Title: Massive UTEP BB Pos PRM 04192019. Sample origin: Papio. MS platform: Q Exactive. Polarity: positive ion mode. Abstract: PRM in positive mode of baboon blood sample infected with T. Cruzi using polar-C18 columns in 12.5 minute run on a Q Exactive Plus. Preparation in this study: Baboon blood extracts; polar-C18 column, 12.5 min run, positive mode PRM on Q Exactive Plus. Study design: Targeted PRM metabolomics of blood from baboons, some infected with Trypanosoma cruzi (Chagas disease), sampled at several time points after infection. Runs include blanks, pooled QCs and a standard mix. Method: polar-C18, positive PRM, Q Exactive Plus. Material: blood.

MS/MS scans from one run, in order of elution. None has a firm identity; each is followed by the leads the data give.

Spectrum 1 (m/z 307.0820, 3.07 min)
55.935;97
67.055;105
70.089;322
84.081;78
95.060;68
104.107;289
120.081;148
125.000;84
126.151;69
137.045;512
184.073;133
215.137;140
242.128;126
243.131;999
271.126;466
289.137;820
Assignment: Fragments with one fitting formula: 104.107 C5H14NO+, 84.081 C5H10N+, 67.055 C5H7+. Commonly read as 104.107 (choline), though other structures fit. No confident formula. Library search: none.

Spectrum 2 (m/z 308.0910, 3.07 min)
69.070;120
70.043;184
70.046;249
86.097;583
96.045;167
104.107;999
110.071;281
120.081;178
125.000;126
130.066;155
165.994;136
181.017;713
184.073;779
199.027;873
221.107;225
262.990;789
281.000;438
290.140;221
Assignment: Fragments with one fitting formula: 130.066 C9H8N+, 104.107 C5H14NO+, 86.097 C5H12N+, 69.070 C5H9+. Commonly read as 130.066 (indole methylene), 104.107 (choline), though other structures fit. No confident formula. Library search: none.

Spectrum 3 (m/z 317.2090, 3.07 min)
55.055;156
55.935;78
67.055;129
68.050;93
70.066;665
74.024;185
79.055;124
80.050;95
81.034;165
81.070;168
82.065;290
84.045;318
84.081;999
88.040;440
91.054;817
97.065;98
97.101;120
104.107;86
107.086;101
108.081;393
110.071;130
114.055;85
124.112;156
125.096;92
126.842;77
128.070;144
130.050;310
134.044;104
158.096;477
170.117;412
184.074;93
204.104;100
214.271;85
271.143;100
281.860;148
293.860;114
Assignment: Fragments with one fitting formula: 124.112 C8H14N+, 114.055 C5H8NO2+, 108.081 C7H10N+, 107.086 C8H11+, 104.107 C5H14NO+, 97.101 C7H13+, 91.054 C7H7+, 88.040 C3H6NO2+, 84.081 C5H10N+, 84.045 C4H6NO+, 82.065 C5H8N+, 81.070 C6H9+, 80.050 C5H6N+, 79.055 C6H7+, 74.024 C2H4NO2+, 70.066 C4H8N+, 68.050 C4H6N+, 67.055 C5H7+, 55.055 C4H7+. Commonly read as 91.054 (benzyl or tropylium), 84.081 (lysine or pipecolate immonium), 84.045 (glutamate or glutamine fragment), though other structures fit. No confident formula. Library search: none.

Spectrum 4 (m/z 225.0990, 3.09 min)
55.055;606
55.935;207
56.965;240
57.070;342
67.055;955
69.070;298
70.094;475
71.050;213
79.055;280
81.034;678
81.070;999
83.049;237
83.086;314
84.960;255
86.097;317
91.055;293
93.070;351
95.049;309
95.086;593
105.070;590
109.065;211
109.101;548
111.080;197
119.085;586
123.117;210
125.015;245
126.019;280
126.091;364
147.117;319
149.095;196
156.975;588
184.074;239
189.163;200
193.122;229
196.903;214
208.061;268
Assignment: Fragments with one fitting formula: 126.019 C5H4NO3+, 105.070 C8H9+, 95.086 C7H11+, 93.070 C7H9+, 91.055 C7H7+, 86.097 C5H12N+, 83.086 C6H11+, 81.070 C6H9+, 79.055 C6H7+, 69.070 C5H9+, 67.055 C5H7+, 57.070 C4H9+, 55.055 C4H7+. Commonly read as 91.055 (benzyl or tropylium), though other structures fit. Ranked ion formulas (unconfirmed): C9H13N4O3+, score 0.17. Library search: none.

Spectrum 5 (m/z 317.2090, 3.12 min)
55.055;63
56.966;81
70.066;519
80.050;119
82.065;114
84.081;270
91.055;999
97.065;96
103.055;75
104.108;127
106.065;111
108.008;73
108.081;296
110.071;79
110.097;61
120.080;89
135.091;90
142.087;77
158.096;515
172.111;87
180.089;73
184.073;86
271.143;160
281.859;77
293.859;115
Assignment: Fragments with one fitting formula: 110.097 C7H12N+, 104.108 C5H14NO+, 103.055 C8H7+, 91.055 C7H7+, 84.081 C5H10N+, 82.065 C5H8N+, 80.050 C5H6N+, 70.066 C4H8N+, 55.055 C4H7+. Commonly read as 91.055 (benzyl or tropylium), 84.081 (lysine or pipecolate immonium), 70.066 (proline immonium), though other structures fit. No confident formula. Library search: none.

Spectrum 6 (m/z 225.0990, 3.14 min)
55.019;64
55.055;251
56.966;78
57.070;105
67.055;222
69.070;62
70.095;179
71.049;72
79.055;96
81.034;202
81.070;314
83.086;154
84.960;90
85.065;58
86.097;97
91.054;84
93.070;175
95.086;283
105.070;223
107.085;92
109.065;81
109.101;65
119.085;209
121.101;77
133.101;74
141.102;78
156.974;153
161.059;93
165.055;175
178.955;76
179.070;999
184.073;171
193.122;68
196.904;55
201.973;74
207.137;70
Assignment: Likely calcium adduct ion: CaC5H19N3O4+.

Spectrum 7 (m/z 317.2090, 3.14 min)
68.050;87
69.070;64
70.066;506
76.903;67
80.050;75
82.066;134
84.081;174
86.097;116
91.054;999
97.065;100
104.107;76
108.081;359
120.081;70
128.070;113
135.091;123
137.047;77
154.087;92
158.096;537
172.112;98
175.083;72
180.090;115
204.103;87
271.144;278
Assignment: Fragments with one fitting formula: 104.107 C5H14NO+, 91.054 C7H7+, 86.097 C5H12N+, 84.081 C5H10N+, 82.066 C5H8N+, 80.050 C5H6N+, 70.066 C4H8N+, 69.070 C5H9+, 68.050 C4H6N+. Commonly read as 91.054 (benzyl or tropylium), 84.081 (lysine or pipecolate immonium), 70.066 (proline immonium), though other structures fit. No confident formula. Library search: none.

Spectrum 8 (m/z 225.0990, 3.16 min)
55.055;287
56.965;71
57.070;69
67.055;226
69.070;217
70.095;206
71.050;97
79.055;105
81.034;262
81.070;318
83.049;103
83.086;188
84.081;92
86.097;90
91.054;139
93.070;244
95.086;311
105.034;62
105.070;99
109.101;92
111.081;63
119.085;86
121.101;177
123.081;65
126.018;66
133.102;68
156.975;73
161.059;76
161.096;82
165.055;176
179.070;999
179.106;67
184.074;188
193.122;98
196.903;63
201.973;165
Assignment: Likely calcium adduct ion: CaC5H19N3O4+.

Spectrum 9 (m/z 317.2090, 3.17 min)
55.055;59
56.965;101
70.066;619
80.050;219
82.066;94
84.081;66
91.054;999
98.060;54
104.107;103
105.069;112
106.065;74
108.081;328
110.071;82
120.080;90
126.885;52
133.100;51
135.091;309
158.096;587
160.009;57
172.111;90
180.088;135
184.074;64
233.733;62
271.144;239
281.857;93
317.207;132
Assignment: Fragments with one fitting formula: 104.107 C5H14NO+, 91.054 C7H7+, 84.081 C5H10N+, 82.066 C5H8N+, 80.050 C5H6N+, 70.066 C4H8N+, 55.055 C4H7+. Commonly read as 91.054 (benzyl or tropylium), 70.066 (proline immonium), though other structures fit. No confident formula. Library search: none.

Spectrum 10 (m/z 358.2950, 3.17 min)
56.965;25
59.050;999 "C3H7O+"
70.066;26
72.081;23
84.081;24
86.097;108 "C5H12N+"
87.045;23
89.060;748
91.054;36
93.070;31
95.086;28
103.076;875 "C5H11O2+"
104.107;80 "C5H14NO+"
116.071;20
133.086;420
147.101;373 "C7H15O3+"
177.112;100
184.072;32
227.928;20
340.135;25
341.216;539
Assignment: Ion formula probably C20H40NO4+.

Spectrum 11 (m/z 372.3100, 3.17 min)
55.055;53 "C4H7+"
58.066;95 "C3H8N+"
60.056;63
69.070;52 "C5H9+"
70.066;859 "C4H8N+"
72.081;758 "C4H10N+"
73.029;53 "C3H5O2+"
74.097;65 "C4H12N+"
84.045;330 "C4H6NO+"
84.081;192 "C5H10N+"
86.097;514 "C5H12N+"
87.056;56
89.060;51
102.055;56 "C4H8NO2+"
103.055;85 "C8H7+"
104.107;185 "C5H14NO+"
108.042;74
112.087;65
115.086;65
116.071;173 "C5H10NO2+"
120.081;999 "C8H10N+"
129.102;95
133.086;50
140.068;828
158.011;60
175.119;230
184.074;56
200.087;54
236.098;75
315.148;599
316.388;52
322.122;167
336.118;51
346.155;434
353.824;188
354.160;51
Assignment: Ion formula probably C21H42NO4+. This scan alone may not settle the call.

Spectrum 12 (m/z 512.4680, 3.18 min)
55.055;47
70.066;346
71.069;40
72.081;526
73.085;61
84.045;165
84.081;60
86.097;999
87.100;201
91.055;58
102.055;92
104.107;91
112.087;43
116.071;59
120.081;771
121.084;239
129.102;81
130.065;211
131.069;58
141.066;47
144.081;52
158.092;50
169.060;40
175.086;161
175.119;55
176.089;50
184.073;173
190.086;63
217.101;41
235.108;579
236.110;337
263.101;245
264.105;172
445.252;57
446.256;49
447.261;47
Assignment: Fragments with one fitting formula: 116.071 C5H10NO2+, 104.107 C5H14NO+, 102.055 C4H8NO2+, 91.055 C7H7+, 86.097 C5H12N+, 84.081 C5H10N+, 84.045 C4H6NO+, 72.081 C4H10N+, 70.066 C4H8N+. Commonly read as 84.045 (glutamate or glutamine fragment), 70.066 (proline immonium), though other structures fit. No confident formula. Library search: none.

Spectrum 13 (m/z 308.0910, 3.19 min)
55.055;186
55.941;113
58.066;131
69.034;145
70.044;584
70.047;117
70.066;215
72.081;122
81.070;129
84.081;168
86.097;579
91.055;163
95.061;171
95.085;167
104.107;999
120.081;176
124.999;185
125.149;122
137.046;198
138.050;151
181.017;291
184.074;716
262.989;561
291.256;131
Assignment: Fragments with one fitting formula: 104.107 C5H14NO+, 95.061 C5H7N2+, 91.055 C7H7+, 86.097 C5H12N+, 84.081 C5H10N+, 81.070 C6H9+, 72.081 C4H10N+, 70.066 C4H8N+, 58.066 C3H8N+, 55.055 C4H7+. Commonly read as 104.107 (choline), 91.055 (benzyl or tropylium), 84.081 (lysine or pipecolate immonium), though other structures fit. No confident formula. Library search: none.

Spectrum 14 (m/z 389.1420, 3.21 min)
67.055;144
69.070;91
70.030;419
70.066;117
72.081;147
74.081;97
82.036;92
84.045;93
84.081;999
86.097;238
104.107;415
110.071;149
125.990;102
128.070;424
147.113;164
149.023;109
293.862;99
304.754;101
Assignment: Fragments with one fitting formula: 104.107 C5H14NO+, 86.097 C5H12N+, 84.081 C5H10N+, 84.045 C4H6NO+, 72.081 C4H10N+, 70.066 C4H8N+, 70.030 C3H4NO+, 69.070 C5H9+, 67.055 C5H7+. Commonly read as 104.107 (choline), 86.097 (leucine or isoleucine immonium), 84.081 (lysine or pipecolate immonium), though other structures fit. No confident formula. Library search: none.

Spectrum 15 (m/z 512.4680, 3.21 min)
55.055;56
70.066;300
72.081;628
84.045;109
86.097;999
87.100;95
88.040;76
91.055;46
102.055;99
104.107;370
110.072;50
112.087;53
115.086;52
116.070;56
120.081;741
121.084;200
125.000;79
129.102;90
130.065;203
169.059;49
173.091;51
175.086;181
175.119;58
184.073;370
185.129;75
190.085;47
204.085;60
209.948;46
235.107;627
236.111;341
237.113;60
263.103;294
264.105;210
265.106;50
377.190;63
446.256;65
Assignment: Fragments with one fitting formula: 116.070 C5H10NO2+, 115.086 C5H11N2O+, 104.107 C5H14NO+, 102.055 C4H8NO2+, 88.040 C3H6NO2+, 86.097 C5H12N+, 84.045 C4H6NO+, 72.081 C4H10N+, 70.066 C4H8N+, 55.055 C4H7+. Commonly read as 104.107 (choline), 70.066 (proline immonium), though other structures fit. Ranked ion formulas (unconfirmed): C31H62NO4+, score 0.34. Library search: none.

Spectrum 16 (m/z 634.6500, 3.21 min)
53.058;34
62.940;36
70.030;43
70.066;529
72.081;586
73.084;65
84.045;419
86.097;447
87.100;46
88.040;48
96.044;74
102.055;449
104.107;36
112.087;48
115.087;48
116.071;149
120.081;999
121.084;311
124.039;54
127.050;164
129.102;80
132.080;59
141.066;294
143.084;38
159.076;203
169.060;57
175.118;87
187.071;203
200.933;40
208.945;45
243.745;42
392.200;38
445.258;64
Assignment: Fragments with one fitting formula: 116.071 C5H10NO2+, 102.055 C4H8NO2+, 86.097 C5H12N+, 84.045 C4H6NO+, 72.081 C4H10N+, 70.066 C4H8N+. Commonly read as 86.097 (leucine or isoleucine immonium), 84.045 (glutamate or glutamine fragment), 70.066 (proline immonium), though other structures fit. Ranked ion formulas (unconfirmed): C42H84NO2+, score 0.50. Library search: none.
